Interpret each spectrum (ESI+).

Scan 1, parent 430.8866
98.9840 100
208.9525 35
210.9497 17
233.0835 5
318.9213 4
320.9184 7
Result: Reads as inorganic or metal-containing ion. (p = 0.80). RT 741 s.

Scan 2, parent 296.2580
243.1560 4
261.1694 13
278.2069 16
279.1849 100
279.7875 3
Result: Tentative composition C18H34NO2+. This ion alone may not settle the call. Some main peaks are unassigned, so the spectrum may be mixed. RT 635 s.

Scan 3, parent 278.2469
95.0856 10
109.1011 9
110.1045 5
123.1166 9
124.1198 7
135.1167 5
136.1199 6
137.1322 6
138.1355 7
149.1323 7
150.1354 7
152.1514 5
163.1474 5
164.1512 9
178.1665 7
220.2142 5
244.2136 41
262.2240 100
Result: Composition C18H32NO+; not identified further. This scan alone may not settle the call. Some main peaks are unassigned, so the spectrum may be mixed. RT 677 s.

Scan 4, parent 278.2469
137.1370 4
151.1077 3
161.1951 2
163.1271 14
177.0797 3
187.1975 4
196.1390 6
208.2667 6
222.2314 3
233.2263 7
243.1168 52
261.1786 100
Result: Composition C18H32NO+; not identified further. This scan alone may not settle the call. Some main peaks are unassigned, so the spectrum may be mixed. RT 691 s.

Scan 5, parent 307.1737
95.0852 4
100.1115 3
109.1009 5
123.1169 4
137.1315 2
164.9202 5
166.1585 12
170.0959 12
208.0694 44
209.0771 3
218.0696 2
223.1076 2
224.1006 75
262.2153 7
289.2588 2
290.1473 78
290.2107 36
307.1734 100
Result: Mass differences fit NH3 to 290.1473. Low-mass fragments fit 109.1009 C8H13+, 95.0852 C7H11+. Ranked ion formulas (unconfirmed): C13H24N4NaO3+ (69% of fragment height). RT 727 s.

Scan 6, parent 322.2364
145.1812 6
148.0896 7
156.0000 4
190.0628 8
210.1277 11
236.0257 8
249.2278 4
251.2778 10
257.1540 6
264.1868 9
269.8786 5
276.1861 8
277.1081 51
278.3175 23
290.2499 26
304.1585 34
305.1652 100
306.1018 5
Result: Tentative composition C19H32NO3+. Some main peaks are unassigned, so the spectrum may be mixed. RT 675 s.

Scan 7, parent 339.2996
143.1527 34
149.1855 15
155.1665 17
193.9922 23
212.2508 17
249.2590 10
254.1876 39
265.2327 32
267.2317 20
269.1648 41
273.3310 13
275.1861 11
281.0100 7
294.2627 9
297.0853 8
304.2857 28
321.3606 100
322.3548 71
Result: Tentative composition C20H39N2O2+. This scan alone may not settle the call. Some main peaks are unassigned, so the spectrum may be mixed. RT 631 s.

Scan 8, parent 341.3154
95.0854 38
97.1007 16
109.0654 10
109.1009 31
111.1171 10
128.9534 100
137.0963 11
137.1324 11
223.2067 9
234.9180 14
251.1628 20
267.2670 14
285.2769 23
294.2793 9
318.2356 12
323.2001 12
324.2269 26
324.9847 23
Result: Tentative composition C20H41N2O2+. This scan alone may not settle the call. RT 731 s.

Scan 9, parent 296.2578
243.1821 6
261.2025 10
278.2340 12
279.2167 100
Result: Composition C18H34NO2+; not identified further. This scan alone may not settle the call. RT 699 s.

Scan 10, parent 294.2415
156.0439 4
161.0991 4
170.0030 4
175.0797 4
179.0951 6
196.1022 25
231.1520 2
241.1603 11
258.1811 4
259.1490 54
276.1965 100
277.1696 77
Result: Composition C18H32NO2+; not identified further. This scan alone may not settle the call. Some main peaks are unassigned, so the spectrum may be mixed. RT 655 s.

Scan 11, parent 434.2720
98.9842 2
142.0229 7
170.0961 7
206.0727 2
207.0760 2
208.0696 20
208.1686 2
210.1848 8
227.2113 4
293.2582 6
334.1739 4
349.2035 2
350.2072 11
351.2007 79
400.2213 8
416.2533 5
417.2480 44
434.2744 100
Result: Low-mass fragments fit 170.0961 C12H12N+. RT 695 s.

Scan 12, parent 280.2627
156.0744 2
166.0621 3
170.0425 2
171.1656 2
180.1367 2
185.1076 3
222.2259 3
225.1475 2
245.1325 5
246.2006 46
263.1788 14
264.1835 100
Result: Composition C18H34NO+; not identified further. This scan alone may not settle the call. Some main peaks are unassigned, so the spectrum may be mixed. RT 685 s.

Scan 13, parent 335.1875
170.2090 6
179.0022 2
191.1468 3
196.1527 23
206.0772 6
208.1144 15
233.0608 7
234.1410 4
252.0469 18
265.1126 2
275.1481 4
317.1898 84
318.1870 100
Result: Composition C19H28ClN2O+; not identified further. This scan alone may not settle the call. Some main peaks are unassigned, so the spectrum may be mixed. RT 666 s.

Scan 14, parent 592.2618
91.0541 6 C7H7+
93.0698 8 C7H9+
95.0854 4 C7H11+
105.0697 5 C8H9+
107.0854 4
110.0211 11 C3H5NNaO2+
117.0697 4
119.0854 6 C9H11+
120.9659 47
131.0853 5 C10H11+
133.1010 4
145.1009 3
195.0024 4
207.9976 100 C3H8NNaO6P+
385.2731 21 C25H37O3+
407.2551 8
487.2152 4
505.2314 7 C25H39NaO7P+
Result: Likely the lipid LPS 22:6 (C28H44NO9P, [M+Na]+). (p = 0.78). RT 709 s.

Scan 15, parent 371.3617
101.0597 18 C5H9O2+
111.0438 37 C6H7O2+
116.9676 9
129.0544 38
147.0652 6
149.1107 2
195.0355 49
196.0383 3
238.1164 2
268.2628 100 C17H34NO+
285.0078 4
313.2368 4
315.1364 4
329.0035 3
329.0799 3
355.0651 3
Result: Tentative composition C22H47N2O2+. (p = 0.71). RT 762 s.
Chance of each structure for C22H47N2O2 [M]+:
CCCCCCCCCCCCCC(=O)NCCC[N+](C)(C)CCCO (in silico) (0.13)
CCCCCCCCCCCCCC(=O)NCCC[N+](C)(C)CC(C)O (in silico) (0.03)
not listed (0.84)

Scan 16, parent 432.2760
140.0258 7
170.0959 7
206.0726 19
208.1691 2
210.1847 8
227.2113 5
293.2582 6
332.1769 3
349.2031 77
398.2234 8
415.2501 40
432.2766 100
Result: Mass differences fit NH3 to 415.2501. Ranked ion formulas (unconfirmed): C25H39ClN3O+ (93% of fragment height). Top candidate: [M+H]+ of C25H38ClN3O. Under C25H39ClN3O+: peaks explained: 415.2501 C25H36ClN2O+, 349.2031 C20H30ClN2O+, 332.1769 C20H27ClNO+, 293.2582 C18H33N2O+, 227.2113 C13H27N2O+, 210.1847 C13H24NO+, 206.0726 C12H13ClN+, 170.0959 C12H12N+, 140.0258 C7H7ClN+. RT 712 s.

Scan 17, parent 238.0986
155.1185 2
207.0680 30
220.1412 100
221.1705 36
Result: Composition C13H17ClNO+; not identified further. This scan alone may not settle the call. Some main peaks are unassigned, so the spectrum may be mixed. RT 714 s.

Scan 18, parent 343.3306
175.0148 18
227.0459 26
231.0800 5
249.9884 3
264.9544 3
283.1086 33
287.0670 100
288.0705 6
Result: Tentative composition C20H43N2O2+. This scan alone may not settle the call. Some main peaks are unassigned, so the spectrum may be mixed. RT 705 s.

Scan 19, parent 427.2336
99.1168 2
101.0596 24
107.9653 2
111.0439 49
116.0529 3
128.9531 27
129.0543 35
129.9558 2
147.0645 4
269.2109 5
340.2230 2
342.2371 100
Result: Low-mass fragments fit 129.0543 C6H9O3+, 111.0439 C6H7O2+, 101.0596 C5H9O2+. RT 771 s.

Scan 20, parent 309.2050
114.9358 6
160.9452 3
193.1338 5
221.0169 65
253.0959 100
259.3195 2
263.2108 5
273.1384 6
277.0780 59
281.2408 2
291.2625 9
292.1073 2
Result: Composition C18H29O4+; not identified further. This scan alone may not settle the call. Some main peaks are unassigned, so the spectrum may be mixed. RT 651 s.

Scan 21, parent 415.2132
93.0698 5 C7H9+
117.0697 4
119.0854 4
121.1010 5 C9H13+
123.1165 5 C9H15+
129.1020 19 C6H13N2O+
130.0860 17 C6H12NO2+
133.1009 7 C10H13+
147.1124 15 C6H15N2O2+
151.1115 28 C10H15O+
159.1167 7 C12H15+
177.1273 8 C12H17O+
204.1338 9
233.0836 100 C13H14ClN2+
247.0992 6 C14H16ClN2+
249.0782 4 C13H14ClN2O+
397.2033 20 C24H30ClN2O+
415.2152 17 C24H32ClN2O2+ (precursor)
Result: Tentative composition C24H32ClN2O2+. (p = 0.53). RT 666 s.

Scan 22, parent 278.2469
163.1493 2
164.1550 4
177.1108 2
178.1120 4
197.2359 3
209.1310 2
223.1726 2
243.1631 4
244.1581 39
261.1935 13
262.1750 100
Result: Composition C18H32NO+; not identified further. This scan alone may not settle the call. Some main peaks are unassigned, so the spectrum may be mixed. RT 678 s.

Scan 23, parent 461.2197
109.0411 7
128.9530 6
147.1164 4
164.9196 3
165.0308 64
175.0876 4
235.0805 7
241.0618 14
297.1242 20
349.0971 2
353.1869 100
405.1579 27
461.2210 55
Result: Mass differences fit C4H8 to 405.1579. Ranked ion formulas (unconfirmed): C22H39O6P2+ (82% of fragment height). RT 659 s.

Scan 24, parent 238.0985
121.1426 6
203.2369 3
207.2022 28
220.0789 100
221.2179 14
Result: Composition C13H17ClNO+; not identified further. This scan alone may not settle the call. Some main peaks are unassigned, so the spectrum may be mixed. RT 777 s.

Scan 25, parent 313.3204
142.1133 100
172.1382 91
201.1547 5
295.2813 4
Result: Composition C19H41N2O+; not identified further. This scan alone may not settle the call. RT 688 s.

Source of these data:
Species: Mus musculus
Acquired on: LTQ Orbitrap Velos
Strain: C57BL/6J
Treatment: West Nile virus E218A mutant
Material: brain cortex
Method: LC-MS/MS lipidomics, positive mode, C18 150 mm
Extract: MPLEx chloroform/methanol, lipid phase
Time: 4 days
Study: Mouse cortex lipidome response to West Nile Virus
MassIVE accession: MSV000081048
